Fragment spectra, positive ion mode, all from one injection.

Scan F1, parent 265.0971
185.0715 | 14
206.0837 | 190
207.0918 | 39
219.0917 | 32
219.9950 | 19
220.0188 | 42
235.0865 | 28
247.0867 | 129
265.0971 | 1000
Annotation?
[M+H]+ of C16H12N2O2, probably Perlolyrine, OCc1ccc(-c2nccc3c2[nH]c2ccccc23)o1. Estimated probability 0.72. tR 328 s.
Peak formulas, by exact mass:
  265.0971 C16H13N2O2+ (precursor)
  247.0867 C16H11N2O+ (H2O lost)
  235.0865 C15H11N2O+ (CH2O lost)
  219.0917 C15H11N2+ (CH2O2 lost)
  207.0918 C14H11N2+ (C2H2O2 lost)
  206.0837 C14H10N2+•
  185.0715 C11H9N2O+ (C5H4O lost)
Structure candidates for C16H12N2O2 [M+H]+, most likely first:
  0.72 Perlolyrine, OCc1ccc(-c2nccc3c2[nH]c2ccccc23)o1
  0.28 not listed

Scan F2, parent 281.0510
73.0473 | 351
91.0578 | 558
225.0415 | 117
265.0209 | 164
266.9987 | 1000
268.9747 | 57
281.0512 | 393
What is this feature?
Likely siloxane background ion. Estimated probability 0.95. tR 341 s.

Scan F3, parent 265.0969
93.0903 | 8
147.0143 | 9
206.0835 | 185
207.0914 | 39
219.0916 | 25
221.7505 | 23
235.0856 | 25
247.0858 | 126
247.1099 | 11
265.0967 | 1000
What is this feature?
[M+H]+ of C16H12N2O2, probably Perlolyrine, OCc1ccc(-c2nccc3c2[nH]c2ccccc23)o1. Estimated probability 0.72. tR 306 s.
Peak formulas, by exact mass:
  265.0967 C16H13N2O2+ (precursor)
  219.0916 C15H11N2+ (CH2O2 lost)
  207.0914 C14H11N2+ (C2H2O2 lost)
  206.0835 C14H10N2+•
Structure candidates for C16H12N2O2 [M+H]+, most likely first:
  0.72 Perlolyrine, OCc1ccc(-c2nccc3c2[nH]c2ccccc23)o1
  0.28 not listed

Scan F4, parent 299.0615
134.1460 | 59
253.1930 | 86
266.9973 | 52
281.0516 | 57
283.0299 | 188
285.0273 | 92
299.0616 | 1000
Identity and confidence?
Likely metal adduct ion. Estimated probability 0.52. tR 319 s.

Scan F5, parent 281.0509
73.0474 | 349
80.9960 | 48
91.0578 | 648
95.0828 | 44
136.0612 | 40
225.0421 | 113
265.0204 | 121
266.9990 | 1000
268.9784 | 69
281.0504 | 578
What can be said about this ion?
Likely siloxane background ion. Estimated probability 0.95. tR 314 s.

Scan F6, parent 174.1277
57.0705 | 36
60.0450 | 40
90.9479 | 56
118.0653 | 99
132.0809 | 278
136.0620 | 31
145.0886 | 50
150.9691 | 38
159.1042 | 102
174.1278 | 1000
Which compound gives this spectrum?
Likely 2,2,4-Trimethyl-1,2-dihydroquinoline, CC1=CC(C)(C)Nc2ccccc21 or a close isomer (C12H15N, [M+H]+). Estimated probability 0.72. tR 333 s.
Peak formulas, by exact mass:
  174.1278 C12H16N+ (precursor)
  159.1042 C11H13N+•
  145.0886 C10H11N+•
  132.0809 C9H10N+ (C3H6 lost)
  118.0653 C8H8N+ (C4H8 lost)
  57.0705 C4H9+ (C8H7N lost)
Structure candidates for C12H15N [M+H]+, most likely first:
  0.39 2,2,4-Trimethyl-1,2-dihydroquinoline, CC1=CC(C)(C)Nc2ccccc21
  0.61 not listed

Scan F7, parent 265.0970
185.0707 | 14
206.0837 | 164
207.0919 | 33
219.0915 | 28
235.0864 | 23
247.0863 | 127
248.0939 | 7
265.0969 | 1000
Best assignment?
[M+H]+ of C16H12N2O2, probably Perlolyrine, OCc1ccc(-c2nccc3c2[nH]c2ccccc23)o1. Estimated probability 0.74. tR 322 s.
Peak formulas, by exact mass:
  265.0969 C16H13N2O2+ (precursor)
  247.0863 C16H11N2O+ (H2O lost)
  235.0864 C15H11N2O+ (CH2O lost)
  219.0915 C15H11N2+ (CH2O2 lost)
  207.0919 C14H11N2+ (C2H2O2 lost)
  206.0837 C14H10N2+•
  185.0707 C11H9N2O+ (C5H4O lost)
Structure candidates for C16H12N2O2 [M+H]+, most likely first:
  0.74 Perlolyrine, OCc1ccc(-c2nccc3c2[nH]c2ccccc23)o1
  0.26 not listed

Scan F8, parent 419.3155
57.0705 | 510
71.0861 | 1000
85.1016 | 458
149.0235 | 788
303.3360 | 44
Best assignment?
By mass alone: 85.1016 C6H13+, 71.0861 C5H11+. No confident formula. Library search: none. tR 338 s.

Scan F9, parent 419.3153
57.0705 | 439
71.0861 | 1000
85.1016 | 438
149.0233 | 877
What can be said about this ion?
By mass alone: 85.1016 C6H13+, 71.0861 C5H11+. No confident formula. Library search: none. tR 348 s.

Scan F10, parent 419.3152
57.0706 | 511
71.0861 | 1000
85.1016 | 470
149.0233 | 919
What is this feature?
By mass alone: 85.1016 C6H13+, 71.0861 C5H11+. No confident formula. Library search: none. tR 316 s.

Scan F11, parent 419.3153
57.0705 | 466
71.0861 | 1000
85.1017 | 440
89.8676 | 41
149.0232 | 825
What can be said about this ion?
By mass alone: 149.0232 C8H5O3+, 85.1017 C6H13+, 71.0861 C5H11+. Often a marker: 149.0232 (phthalate); isomers are possible. No confident formula. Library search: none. tR 311 s.

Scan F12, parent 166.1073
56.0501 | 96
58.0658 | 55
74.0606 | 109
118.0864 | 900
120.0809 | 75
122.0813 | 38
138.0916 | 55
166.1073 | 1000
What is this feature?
Tentatively 2-hydroxy-N,N-bis(2-hydroxyethyl)ethanamine oxide, [O-][N+](CCO)(CCO)CCO (C6H15NO4, [M+H]+). Class: Organonitrogen compounds. Estimated probability 0.63. tR 303 s.
Peak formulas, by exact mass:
  166.1073 C6H16NO4+ (precursor)
  122.0813 C4H12NO3+ (C2H4O lost)
  118.0864 C5H12NO2+ (CH4O2 lost)
  74.0606 C3H8NO+ (C3H8O3 lost)
  58.0658 C3H8N+ (C3H8O4 lost)
  56.0501 C3H6N+ (C3H10O4 lost)
Structure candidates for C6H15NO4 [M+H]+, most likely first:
  0.63 2-hydroxy-N,N-bis(2-hydroxyethyl)ethanamine oxide, [O-][N+](CCO)(CCO)CCO
  0.37 not listed

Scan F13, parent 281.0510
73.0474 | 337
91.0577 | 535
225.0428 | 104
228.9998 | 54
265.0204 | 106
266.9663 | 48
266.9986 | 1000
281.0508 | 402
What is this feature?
Likely siloxane background ion. Estimated probability 0.95. tR 309 s.

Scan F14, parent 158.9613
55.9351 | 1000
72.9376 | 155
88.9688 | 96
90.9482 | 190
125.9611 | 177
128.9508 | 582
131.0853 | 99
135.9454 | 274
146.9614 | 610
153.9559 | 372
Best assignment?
Likely inorganic or metal-containing ion. Estimated probability 0.80. tR 332 s.

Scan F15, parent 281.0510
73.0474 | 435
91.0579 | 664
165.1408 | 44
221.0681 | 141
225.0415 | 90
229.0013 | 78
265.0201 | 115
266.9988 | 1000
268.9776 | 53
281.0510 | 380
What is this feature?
Likely siloxane background ion. Estimated probability 0.95. tR 325 s.

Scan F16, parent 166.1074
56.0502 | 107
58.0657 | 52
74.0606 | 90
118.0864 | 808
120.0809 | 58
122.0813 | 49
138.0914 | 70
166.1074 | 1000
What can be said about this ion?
Tentatively 2-hydroxy-N,N-bis(2-hydroxyethyl)ethanamine oxide, [O-][N+](CCO)(CCO)CCO (C6H15NO4, [M+H]+). Class: Organonitrogen compounds. Estimated probability 0.63. tR 309 s.
Peak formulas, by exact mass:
  166.1074 C6H16NO4+ (precursor)
  122.0813 C4H12NO3+ (C2H4O lost)
  118.0864 C5H12NO2+ (CH4O2 lost)
  74.0606 C3H8NO+ (C3H8O3 lost)
  58.0657 C3H8N+ (C3H8O4 lost)
  56.0502 C3H6N+ (C3H10O4 lost)
Structure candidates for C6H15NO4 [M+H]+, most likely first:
  0.63 2-hydroxy-N,N-bis(2-hydroxyethyl)ethanamine oxide, [O-][N+](CCO)(CCO)CCO
  0.37 not listed

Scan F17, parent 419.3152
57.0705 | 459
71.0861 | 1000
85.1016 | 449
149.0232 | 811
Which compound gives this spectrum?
By mass alone: 149.0232 C8H5O3+, 85.1016 C6H13+, 71.0861 C5H11+. Often a marker: 149.0232 (phthalate); isomers are possible. No confident formula. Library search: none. tR 305 s.

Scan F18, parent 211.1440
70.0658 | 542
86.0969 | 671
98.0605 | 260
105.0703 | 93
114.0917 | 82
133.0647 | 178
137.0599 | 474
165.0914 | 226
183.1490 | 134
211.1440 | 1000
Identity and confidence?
Likely Cyclo(proline-leucine), CC(C)CC1NC(=O)C2CCCN2C1=O or a close isomer (C11H18N2O2, [M+H]+). Class: Carboxylic acids and derivatives. Estimated probability 0.81. tR 310 s.
Peak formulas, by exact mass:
  211.1440 C11H19N2O2+ (precursor)
  183.1490 C10H19N2O+ (CO lost)
  165.0914 C10H13O2+ (CH6N2 lost)
  137.0599 C8H9O2+ (C3H10N2 lost)
  133.0647 C9H9O+ (C2H10N2O lost)
  114.0917 C6H12NO+ (C5H7NO lost)
  105.0703 C8H9+ (C3H10N2O2 lost)
  98.0605 C5H8NO+ (C6H11NO lost)
  86.0969 C5H12N+ (C6H7NO2 lost)
  70.0658 C4H8N+ (C7H11NO2 lost)
Structure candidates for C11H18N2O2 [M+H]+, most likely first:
  0.81 Cyclo(proline-leucine), CC(C)CC1NC(=O)C2CCCN2C1=O
  0.19 not listed

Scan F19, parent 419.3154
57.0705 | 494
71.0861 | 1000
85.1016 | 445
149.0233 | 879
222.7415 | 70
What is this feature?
By mass alone: 85.1016 C6H13+, 71.0861 C5H11+. No confident formula. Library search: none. tR 332 s.

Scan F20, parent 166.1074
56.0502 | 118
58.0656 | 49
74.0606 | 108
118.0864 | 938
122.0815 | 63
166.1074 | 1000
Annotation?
Tentatively 2-hydroxy-N,N-bis(2-hydroxyethyl)ethanamine oxide, [O-][N+](CCO)(CCO)CCO (C6H15NO4, [M+H]+). Class: Organonitrogen compounds. Estimated probability 0.63. tR 330 s.
Peak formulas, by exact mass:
  166.1074 C6H16NO4+ (precursor)
  122.0815 C4H12NO3+ (C2H4O lost)
  118.0864 C5H12NO2+ (CH4O2 lost)
  74.0606 C3H8NO+ (C3H8O3 lost)
  58.0656 C3H8N+ (C3H8O4 lost)
  56.0502 C3H6N+ (C3H10O4 lost)
Structure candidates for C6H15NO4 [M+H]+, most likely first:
  0.63 2-hydroxy-N,N-bis(2-hydroxyethyl)ethanamine oxide, [O-][N+](CCO)(CCO)CCO
  0.37 not listed

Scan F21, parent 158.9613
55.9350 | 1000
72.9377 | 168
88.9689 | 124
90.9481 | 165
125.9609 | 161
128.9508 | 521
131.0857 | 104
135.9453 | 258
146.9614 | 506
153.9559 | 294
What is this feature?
Likely inorganic or metal-containing ion. Estimated probability 0.80. tR 345 s.

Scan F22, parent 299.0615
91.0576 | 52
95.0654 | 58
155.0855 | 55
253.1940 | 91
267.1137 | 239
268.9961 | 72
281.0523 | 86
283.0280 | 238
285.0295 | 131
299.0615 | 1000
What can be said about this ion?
Losses from the precursor: H2O to 281.0523. No confident formula. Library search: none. tR 303 s.

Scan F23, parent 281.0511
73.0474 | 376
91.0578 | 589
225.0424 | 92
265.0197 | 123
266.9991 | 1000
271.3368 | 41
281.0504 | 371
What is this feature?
Likely siloxane background ion. Estimated probability 0.95. tR 335 s.

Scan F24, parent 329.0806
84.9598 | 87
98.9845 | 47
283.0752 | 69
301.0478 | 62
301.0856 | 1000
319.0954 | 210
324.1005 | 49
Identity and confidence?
Ion formula probably C21H13O4+. Estimated probability 0.63. tR 321 s.
Peak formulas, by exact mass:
  301.0856 C20H13O3+ (CO lost)
  283.0752 C20H11O2+ (CH2O2 lost)

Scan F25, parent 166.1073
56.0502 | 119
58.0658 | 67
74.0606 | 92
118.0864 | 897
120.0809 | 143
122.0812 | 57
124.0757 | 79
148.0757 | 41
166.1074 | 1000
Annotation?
Tentatively 2-hydroxy-N,N-bis(2-hydroxyethyl)ethanamine oxide, [O-][N+](CCO)(CCO)CCO (C6H15NO4, [M+H]+). Class: Organonitrogen compounds. Estimated probability 0.63. tR 314 s.
Peak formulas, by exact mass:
  166.1074 C6H16NO4+ (precursor)
  122.0812 C4H12NO3+ (C2H4O lost)
  118.0864 C5H12NO2+ (CH4O2 lost)
  74.0606 C3H8NO+ (C3H8O3 lost)
  58.0658 C3H8N+ (C3H8O4 lost)
  56.0502 C3H6N+ (C3H10O4 lost)
Structure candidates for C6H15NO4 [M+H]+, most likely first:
  0.63 2-hydroxy-N,N-bis(2-hydroxyethyl)ethanamine oxide, [O-][N+](CCO)(CCO)CCO
  0.37 not listed

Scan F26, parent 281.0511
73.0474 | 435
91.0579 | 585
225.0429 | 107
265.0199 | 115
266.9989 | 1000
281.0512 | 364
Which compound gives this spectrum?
Likely siloxane background ion. Estimated probability 0.95. tR 330 s.

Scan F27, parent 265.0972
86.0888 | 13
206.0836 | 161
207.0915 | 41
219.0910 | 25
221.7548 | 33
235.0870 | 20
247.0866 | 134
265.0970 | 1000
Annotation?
[M+H]+ of C16H12N2O2, probably Perlolyrine, OCc1ccc(-c2nccc3c2[nH]c2ccccc23)o1. Estimated probability 0.72. tR 334 s.
Peak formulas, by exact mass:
  265.0970 C16H13N2O2+ (precursor)
  247.0866 C16H11N2O+ (H2O lost)
  235.0870 C15H11N2O+ (CH2O lost)
  219.0910 C15H11N2+ (CH2O2 lost)
  207.0915 C14H11N2+ (C2H2O2 lost)
  206.0836 C14H10N2+•
Structure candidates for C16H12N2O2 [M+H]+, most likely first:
  0.72 Perlolyrine, OCc1ccc(-c2nccc3c2[nH]c2ccccc23)o1
  0.28 not listed

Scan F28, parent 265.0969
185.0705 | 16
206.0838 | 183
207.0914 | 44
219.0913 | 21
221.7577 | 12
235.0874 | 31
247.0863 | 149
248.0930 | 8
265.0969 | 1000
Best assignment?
[M+H]+ of C16H12N2O2, probably Perlolyrine, OCc1ccc(-c2nccc3c2[nH]c2ccccc23)o1. Estimated probability 0.73. tR 311 s.
Peak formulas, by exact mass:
  265.0969 C16H13N2O2+ (precursor)
  247.0863 C16H11N2O+ (H2O lost)
  235.0874 C15H11N2O+ (CH2O lost)
  219.0913 C15H11N2+ (CH2O2 lost)
  207.0914 C14H11N2+ (C2H2O2 lost)
  206.0838 C14H10N2+•
  185.0705 C11H9N2O+ (C5H4O lost)
Structure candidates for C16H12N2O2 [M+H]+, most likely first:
  0.73 Perlolyrine, OCc1ccc(-c2nccc3c2[nH]c2ccccc23)o1
  0.27 not listed

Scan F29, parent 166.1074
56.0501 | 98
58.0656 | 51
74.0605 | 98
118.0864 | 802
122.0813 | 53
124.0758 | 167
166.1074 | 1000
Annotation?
Tentatively 2-hydroxy-N,N-bis(2-hydroxyethyl)ethanamine oxide, [O-][N+](CCO)(CCO)CCO (C6H15NO4, [M+H]+). Class: Organonitrogen compounds. Estimated probability 0.63. tR 325 s.
Peak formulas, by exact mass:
  166.1074 C6H16NO4+ (precursor)
  122.0813 C4H12NO3+ (C2H4O lost)
  118.0864 C5H12NO2+ (CH4O2 lost)
  74.0605 C3H8NO+ (C3H8O3 lost)
  58.0656 C3H8N+ (C3H8O4 lost)
  56.0501 C3H6N+ (C3H10O4 lost)
Structure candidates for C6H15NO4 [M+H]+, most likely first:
  0.63 2-hydroxy-N,N-bis(2-hydroxyethyl)ethanamine oxide, [O-][N+](CCO)(CCO)CCO
  0.37 not listed

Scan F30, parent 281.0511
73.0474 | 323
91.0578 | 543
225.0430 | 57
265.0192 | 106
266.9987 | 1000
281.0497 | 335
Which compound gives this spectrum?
Likely siloxane background ion. Estimated probability 0.95. tR 346 s.

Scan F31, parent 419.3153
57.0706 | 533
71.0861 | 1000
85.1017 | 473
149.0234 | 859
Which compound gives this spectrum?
By mass alone: 85.1017 C6H13+, 71.0861 C5H11+. No confident formula. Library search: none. tR 327 s.

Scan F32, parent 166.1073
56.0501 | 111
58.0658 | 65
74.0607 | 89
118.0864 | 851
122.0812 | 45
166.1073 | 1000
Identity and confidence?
Tentatively 2-hydroxy-N,N-bis(2-hydroxyethyl)ethanamine oxide, [O-][N+](CCO)(CCO)CCO (C6H15NO4, [M+H]+). Class: Organonitrogen compounds. Estimated probability 0.63. tR 347 s.
Peak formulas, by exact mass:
  166.1073 C6H16NO4+ (precursor)
  122.0812 C4H12NO3+ (C2H4O lost)
  118.0864 C5H12NO2+ (CH4O2 lost)
  74.0607 C3H8NO+ (C3H8O3 lost)
  58.0658 C3H8N+ (C3H8O4 lost)
  56.0501 C3H6N+ (C3H10O4 lost)
Structure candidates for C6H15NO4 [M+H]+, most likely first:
  0.63 2-hydroxy-N,N-bis(2-hydroxyethyl)ethanamine oxide, [O-][N+](CCO)(CCO)CCO
  0.37 not listed

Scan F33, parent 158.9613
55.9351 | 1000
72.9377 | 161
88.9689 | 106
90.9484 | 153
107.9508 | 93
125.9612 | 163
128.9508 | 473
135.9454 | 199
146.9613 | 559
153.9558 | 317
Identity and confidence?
Likely inorganic or metal-containing ion. Estimated probability 0.80. tR 352 s.

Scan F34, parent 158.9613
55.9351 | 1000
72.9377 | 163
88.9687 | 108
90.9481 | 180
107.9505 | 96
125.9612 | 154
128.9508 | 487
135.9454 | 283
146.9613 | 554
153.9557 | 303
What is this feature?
Likely inorganic or metal-containing ion. Estimated probability 0.80. tR 312 s.

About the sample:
Species: Bacillus subtilis
Acquired on: Q Exactive HF
Treatment: monoculture
Method: native metabolomics, Q Exactive HF
Data set: 20220712- Native metabolomics
Keywords: Interaction, soil, antagonism
